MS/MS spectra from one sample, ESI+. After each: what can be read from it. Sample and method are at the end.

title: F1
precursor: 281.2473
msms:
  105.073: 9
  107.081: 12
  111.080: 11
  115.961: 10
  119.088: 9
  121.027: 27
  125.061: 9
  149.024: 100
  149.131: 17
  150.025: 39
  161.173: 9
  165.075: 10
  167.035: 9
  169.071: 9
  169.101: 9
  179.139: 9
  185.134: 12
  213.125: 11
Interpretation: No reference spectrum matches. Formula: undetermined. RT = 18.6 min

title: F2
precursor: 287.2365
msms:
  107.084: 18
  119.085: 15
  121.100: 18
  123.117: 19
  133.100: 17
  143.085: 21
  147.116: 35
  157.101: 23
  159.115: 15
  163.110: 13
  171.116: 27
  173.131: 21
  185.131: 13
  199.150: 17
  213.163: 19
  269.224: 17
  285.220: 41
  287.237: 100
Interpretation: The ion is C20H31O+. RT = 18.9 min.
Assigned peaks: 287.237 C20H31O+ (precursor); 269.224 C20H29+ (H2O lost); 213.163 C16H21+ (C4H10O lost); 199.150 C15H19+ (C5H12O lost); 185.131 C14H17+; 173.131 C13H17+; 171.116 C13H15+; 163.110 C11H15O+; 159.115 C12H15+; 157.101 C12H13+; 147.116 C11H15+; 143.085 C11H11+; 133.100 C10H13+; 123.117 C9H15+; 121.100 C9H13+; 119.085 C9H11+; 107.084 C8H11+

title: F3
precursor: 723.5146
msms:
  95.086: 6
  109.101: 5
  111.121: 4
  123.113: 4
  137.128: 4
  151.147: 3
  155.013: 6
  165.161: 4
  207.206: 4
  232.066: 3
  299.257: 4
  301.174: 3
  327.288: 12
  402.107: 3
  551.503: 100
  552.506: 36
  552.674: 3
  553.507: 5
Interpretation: C38H76O10P+; most likely C38H75O10P as [M+H]+. No structure assigned. RT = 14.4 min.
Assigned peaks: 551.503 C35H67O4+; 327.288 C20H39O3+; 299.257 C18H35O3+; 109.101 C8H13+; 95.086 C7H11+

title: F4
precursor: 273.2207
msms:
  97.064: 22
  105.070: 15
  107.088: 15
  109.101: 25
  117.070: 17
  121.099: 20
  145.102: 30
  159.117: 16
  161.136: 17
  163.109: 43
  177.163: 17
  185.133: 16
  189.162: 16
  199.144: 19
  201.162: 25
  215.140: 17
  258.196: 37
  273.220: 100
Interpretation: The ion is C19H29O+. RT = 15.0 min.
Assigned peaks: 273.220 C19H29O+ (precursor); 201.162 C15H21+ (C4H8O lost); 189.162 C14H21+ (C5H8O lost); 185.133 C14H17+ (C5H12O lost); 177.163 C13H21+ (C6H8O lost); 159.117 C12H15+; 145.102 C11H13+; 121.099 C9H13+; 117.070 C9H9+; 109.101 C8H13+; 105.070 C8H9+; 97.064 C6H9O+

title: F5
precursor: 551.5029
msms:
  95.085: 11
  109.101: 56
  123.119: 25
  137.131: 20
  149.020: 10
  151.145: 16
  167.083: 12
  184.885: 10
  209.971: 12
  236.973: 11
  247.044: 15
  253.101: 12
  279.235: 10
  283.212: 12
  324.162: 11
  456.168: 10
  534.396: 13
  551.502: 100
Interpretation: Tentative composition C35H67O4+. RT = 15.1 min

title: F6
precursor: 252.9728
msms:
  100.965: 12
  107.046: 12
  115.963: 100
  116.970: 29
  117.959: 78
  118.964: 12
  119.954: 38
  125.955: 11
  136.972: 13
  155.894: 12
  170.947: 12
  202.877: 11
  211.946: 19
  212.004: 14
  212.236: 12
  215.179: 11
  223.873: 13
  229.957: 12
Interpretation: Likely inorganic or metal-containing ion. A better scan would help confirm this. RT = 19.8 min

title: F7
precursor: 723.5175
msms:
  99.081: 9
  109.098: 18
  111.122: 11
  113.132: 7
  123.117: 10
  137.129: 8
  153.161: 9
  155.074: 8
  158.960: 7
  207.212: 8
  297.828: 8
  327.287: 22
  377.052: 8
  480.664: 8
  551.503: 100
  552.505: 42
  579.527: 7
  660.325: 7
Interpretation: C38H76O10P+; most likely C38H75O10P as [M+H]+. No structure assigned. RT = 15.6 min.
Assigned peaks: 551.503 C35H67O4+; 327.287 C20H39O3+; 207.212 C15H27+; 123.117 C9H15+; 113.132 C8H17+; 99.081 C6H11O+

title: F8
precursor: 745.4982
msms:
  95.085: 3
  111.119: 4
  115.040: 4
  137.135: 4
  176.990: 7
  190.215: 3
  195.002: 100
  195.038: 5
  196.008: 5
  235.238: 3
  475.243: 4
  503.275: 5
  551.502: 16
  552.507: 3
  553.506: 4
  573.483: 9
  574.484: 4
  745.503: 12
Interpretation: C38H75NaO10P+; most likely C38H75O10P as [M+Na]+. No structure assigned. Class: Glycerophospholipids. RT = 14.3 min.
Assigned peaks: 745.503 C38H75NaO10P+ (precursor); 503.275 C23H45NaO8P+; 475.243 C21H41NaO8P+; 195.002 C3H9NaO6P+

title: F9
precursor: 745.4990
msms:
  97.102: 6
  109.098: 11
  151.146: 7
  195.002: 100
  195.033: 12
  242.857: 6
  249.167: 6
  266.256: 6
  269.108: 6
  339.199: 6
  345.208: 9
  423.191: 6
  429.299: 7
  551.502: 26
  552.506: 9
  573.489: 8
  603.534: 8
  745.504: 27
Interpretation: C38H75NaO10P+; most likely C38H75O10P as [M+Na]+. No structure assigned. RT = 18.3 min.
Assigned peaks: 745.504 C38H75NaO10P+ (precursor); 603.534 C37H72NaO4+; 429.299 C20H46O7P+; 249.167 C12H25O5+; 195.002 C3H9NaO6P+; 97.102 C7H13+

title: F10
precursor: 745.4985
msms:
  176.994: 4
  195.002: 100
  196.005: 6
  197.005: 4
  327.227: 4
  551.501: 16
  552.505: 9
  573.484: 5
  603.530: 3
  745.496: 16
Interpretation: C38H75NaO10P+; most likely C38H75O10P as [M+Na]+. No structure assigned. RT = 14.7 min.
Assigned peaks: 745.496 C38H75NaO10P+ (precursor); 195.002 C3H9NaO6P+

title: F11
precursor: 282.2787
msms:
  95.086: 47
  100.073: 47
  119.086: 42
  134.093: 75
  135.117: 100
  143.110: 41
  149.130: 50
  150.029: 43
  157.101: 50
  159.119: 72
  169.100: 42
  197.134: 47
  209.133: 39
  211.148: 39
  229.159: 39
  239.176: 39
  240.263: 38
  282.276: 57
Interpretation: Tentative composition C18H36NO+. Possibly formed in the source. Some main peaks are unassigned, so the spectrum may be mixed. RT = 14.9 min

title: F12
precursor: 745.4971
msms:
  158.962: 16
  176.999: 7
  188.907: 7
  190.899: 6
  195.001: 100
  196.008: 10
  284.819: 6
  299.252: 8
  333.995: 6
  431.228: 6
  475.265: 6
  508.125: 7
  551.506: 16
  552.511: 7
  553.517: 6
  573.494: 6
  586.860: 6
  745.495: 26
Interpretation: Tentative composition C38H75NaO10P+. RT = 19.4 min.
Assigned peaks: 745.495 C38H75NaO10P+ (precursor); 573.494 C37H65O4+; 475.265 C20H44O10P+; 176.999 C3H6NaO7+

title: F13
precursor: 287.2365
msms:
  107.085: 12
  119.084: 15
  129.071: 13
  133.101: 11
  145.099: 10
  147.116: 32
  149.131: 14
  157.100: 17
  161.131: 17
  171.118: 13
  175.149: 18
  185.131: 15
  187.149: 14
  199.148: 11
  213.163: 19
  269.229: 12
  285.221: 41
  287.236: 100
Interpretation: The ion is C20H31O+. RT = 14.9 min.
Assigned peaks: 287.236 C20H31O+ (precursor); 269.229 C20H29+ (H2O lost); 213.163 C16H21+ (C4H10O lost); 199.148 C15H19+ (C5H12O lost); 187.149 C14H19+; 185.131 C14H17+; 175.149 C13H19+; 171.118 C13H15+; 161.131 C12H17+; 157.100 C12H13+; 149.131 C11H17+; 147.116 C11H15+; 133.101 C10H13+; 129.071 C10H9+; 119.084 C9H11+; 107.085 C8H11+

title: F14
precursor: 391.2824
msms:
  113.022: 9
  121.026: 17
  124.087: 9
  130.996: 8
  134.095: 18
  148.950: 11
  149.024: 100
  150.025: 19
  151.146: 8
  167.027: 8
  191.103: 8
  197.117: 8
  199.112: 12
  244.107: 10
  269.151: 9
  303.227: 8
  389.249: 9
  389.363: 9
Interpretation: Tentatively Dioctyl Phthalate, CCCCCCCCOC(=O)c1ccccc1C(=O)OCCCCCCCC or a related isomer (C24H38O4, [M+H]+). Class: Benzene and substituted derivatives. RT = 19.0 min.
Possible structures for C24H38O4 [M+H]+ (probability): 7% 2-O-octan-3-yl 1-O-octyl benzene-1,2-dicarboxylate, CCCCCCCCOC(=O)c1ccccc1C(=O)OC(CC)CCCCC; 6% 1-O-butyl 2-O-dodecyl benzene-1,2-dicarboxylate, CCCCCCCCCCCCOC(=O)c1ccccc1C(=O)OCCCC; 4% Dioctyl Phthalate, CCCCCCCCOC(=O)c1ccccc1C(=O)OCCCCCCCC; 83% none of these
Assigned peaks: 199.112 C14H15O+; 197.117 C11H17O3+; 149.024 C8H5O3+; 113.022 C5H5O3+

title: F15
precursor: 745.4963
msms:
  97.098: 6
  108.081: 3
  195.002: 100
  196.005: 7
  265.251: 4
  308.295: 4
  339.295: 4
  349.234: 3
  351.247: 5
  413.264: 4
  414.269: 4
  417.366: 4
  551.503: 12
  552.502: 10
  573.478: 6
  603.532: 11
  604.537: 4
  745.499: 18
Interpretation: Tentative composition C38H75NaO10P+. RT = 18.8 min.
Assigned peaks: 745.499 C38H75NaO10P+ (precursor); 603.532 C37H72NaO4+; 413.264 C19H42O7P+; 195.002 C3H9NaO6P+

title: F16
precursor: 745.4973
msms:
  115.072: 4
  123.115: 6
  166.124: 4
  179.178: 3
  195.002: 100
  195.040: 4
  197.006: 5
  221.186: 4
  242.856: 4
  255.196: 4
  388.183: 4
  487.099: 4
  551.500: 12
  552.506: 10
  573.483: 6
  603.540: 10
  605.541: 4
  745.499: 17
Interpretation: C38H75NaO10P+; most likely C38H75O10P as [M+Na]+. No structure assigned. RT = 15.4 min.
Assigned peaks: 745.499 C38H75NaO10P+ (precursor); 195.002 C3H9NaO6P+

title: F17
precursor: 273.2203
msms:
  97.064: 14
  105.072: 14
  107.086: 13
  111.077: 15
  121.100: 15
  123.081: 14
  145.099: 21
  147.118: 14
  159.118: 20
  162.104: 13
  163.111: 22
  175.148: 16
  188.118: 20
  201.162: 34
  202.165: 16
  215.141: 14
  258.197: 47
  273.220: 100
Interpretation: C19H29O+; most likely C19H28O as [M+H]+. No structure assigned. RT = 19.0 min.
Assigned peaks: 273.220 C19H29O+ (precursor); 215.141 C15H19O+ (C4H10 lost); 201.162 C15H21+ (C4H8O lost); 175.148 C13H19+ (C6H10O lost); 163.111 C11H15O+; 159.118 C12H15+; 147.118 C11H15+; 145.099 C11H13+; 123.081 C8H11O+; 121.100 C9H13+; 107.086 C8H11+; 97.064 C6H9O+

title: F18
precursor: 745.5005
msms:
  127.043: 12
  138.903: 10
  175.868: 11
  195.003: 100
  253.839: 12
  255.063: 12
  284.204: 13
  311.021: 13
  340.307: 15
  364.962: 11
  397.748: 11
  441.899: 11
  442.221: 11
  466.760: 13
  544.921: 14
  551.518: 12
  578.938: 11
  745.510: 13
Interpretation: Tentative composition C38H75NaO10P+. RT = 18.1 min

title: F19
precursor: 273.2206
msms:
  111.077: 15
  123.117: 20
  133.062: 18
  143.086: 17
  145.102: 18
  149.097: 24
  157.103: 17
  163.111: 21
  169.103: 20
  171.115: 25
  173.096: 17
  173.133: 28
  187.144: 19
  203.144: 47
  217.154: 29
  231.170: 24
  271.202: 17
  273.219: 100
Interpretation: Tentative composition C19H29O+. Some main peaks are unassigned, so the spectrum may be mixed. RT = 14.8 min

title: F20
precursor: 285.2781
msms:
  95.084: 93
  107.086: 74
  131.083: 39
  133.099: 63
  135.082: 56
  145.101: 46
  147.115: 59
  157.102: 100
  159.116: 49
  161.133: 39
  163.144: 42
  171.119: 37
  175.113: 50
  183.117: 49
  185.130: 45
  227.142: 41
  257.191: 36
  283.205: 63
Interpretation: Tentative composition C18H37O2+. A better scan would help confirm this. Some main peaks are unassigned, so the spectrum may be mixed. RT = 14.8 min

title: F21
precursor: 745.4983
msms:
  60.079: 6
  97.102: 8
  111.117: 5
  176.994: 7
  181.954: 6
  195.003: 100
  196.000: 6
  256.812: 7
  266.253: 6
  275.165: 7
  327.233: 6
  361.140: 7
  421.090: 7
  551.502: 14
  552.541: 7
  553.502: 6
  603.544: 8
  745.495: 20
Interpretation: Tentative composition C38H75NaO10P+. RT = 18.2 min.
Assigned peaks: 745.495 C38H75NaO10P+ (precursor); 275.165 C17H23O3+; 195.003 C3H9NaO6P+; 111.117 C8H15+; 97.102 C7H13+

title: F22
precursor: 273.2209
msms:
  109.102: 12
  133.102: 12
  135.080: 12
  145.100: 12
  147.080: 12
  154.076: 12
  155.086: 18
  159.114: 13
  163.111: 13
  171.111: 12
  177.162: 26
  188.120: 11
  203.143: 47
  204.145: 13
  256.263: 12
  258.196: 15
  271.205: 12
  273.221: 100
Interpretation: Tentative composition C19H29O+. RT = 18.8 min

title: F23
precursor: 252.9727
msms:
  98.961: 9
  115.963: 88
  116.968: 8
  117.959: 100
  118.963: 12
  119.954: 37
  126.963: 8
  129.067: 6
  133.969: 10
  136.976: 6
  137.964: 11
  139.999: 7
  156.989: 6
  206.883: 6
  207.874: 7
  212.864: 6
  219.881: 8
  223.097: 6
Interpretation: Likely inorganic or metal-containing ion. A better scan would help confirm this. RT = 19.9 min

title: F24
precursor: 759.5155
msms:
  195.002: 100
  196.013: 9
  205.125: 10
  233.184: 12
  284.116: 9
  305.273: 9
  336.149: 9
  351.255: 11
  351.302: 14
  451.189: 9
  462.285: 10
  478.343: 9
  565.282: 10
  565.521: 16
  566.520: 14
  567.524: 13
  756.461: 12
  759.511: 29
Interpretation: C39H77NaO10P+; most likely C39H77O10P as [M+Na]+. No structure assigned. Class: Glycerophospholipids. RT = 15.0 min.
Assigned peaks: 759.511 C39H77NaO10P+ (precursor); 351.255 C21H35O4+; 195.002 C3H9NaO6P+

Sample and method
Instrument: maXis
Run type: blank
Project: Cave Bacteria Metabolic Profiling
Tags: Cave Bacteria
Accession: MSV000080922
